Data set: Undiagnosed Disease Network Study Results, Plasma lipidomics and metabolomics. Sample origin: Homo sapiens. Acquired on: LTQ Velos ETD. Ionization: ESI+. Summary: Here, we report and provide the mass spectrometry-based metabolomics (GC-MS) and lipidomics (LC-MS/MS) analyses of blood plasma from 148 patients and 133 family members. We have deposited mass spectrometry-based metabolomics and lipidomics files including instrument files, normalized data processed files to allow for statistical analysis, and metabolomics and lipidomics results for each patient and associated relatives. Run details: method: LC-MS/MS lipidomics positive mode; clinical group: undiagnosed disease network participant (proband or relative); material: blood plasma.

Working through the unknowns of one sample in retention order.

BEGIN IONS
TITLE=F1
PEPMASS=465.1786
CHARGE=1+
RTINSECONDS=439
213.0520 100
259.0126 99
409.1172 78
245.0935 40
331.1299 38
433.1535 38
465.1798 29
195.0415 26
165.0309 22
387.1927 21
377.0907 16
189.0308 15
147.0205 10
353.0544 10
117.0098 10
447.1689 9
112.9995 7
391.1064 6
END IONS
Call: Precursor loses CH4O to 433.1535, C4H8 to 409.1172. Candidate ion formulas, none certain: C20H35O8P2+ 0.65. If right, neutral C20H34O8P2, [M+H]+. Under C20H35O8P2+: assigned ions: 433.1535 C19H31O7P2+, 409.1172 C16H27O8P2+, 259.0126 C6H13O7P2+, 245.0935 C11H18O4P+.

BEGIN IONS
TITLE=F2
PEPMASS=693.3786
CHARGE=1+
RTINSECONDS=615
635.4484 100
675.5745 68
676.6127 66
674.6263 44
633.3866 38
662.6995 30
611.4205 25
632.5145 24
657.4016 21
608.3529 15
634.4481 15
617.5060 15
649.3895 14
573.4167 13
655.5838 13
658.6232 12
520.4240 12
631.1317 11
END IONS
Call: Precursor loses HCl to 657.4016, CO2 to 649.3895.

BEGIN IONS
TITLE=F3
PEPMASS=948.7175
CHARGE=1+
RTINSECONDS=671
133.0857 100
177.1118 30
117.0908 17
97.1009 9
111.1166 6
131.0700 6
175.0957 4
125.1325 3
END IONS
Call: Peaks explained: 177.1118 C8H17O4+, 133.0857 C6H13O3+, 117.0908 C6H13O2+, 97.1009 C7H13+. Tentatively CCCCCCCCCCCCCCCCCCOCCOCCOCCOCCOCCOCCOCCOCCOCCOCCOCCOCCOCCOCCOCCO or a related isomer (C48H98O16, [M+NH4]+). Class: Organooxygen compounds.
Possible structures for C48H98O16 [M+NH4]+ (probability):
CCCCCCCCCCCCCCCCCCOCCOCCOCCOCCOCCOCCOCCOCCOCCOCCOCCOCCOCCOCCOCCO, p=62%
other, p=38%

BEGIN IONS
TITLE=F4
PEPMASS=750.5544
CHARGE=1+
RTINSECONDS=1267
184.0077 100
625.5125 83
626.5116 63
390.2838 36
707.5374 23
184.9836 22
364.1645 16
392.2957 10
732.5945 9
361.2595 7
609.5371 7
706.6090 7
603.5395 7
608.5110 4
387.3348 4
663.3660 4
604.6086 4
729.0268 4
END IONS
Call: Candidate ion formulas, none certain: C40H82NO7P2+ 0.37.

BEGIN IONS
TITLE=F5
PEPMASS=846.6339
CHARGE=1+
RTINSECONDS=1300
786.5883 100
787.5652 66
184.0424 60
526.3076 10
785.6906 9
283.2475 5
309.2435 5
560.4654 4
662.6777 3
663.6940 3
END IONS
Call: A weak lead: PC O-40:4, C48H90NO7P, [M+Na]+. Another ion of the same compound would help confirm this.
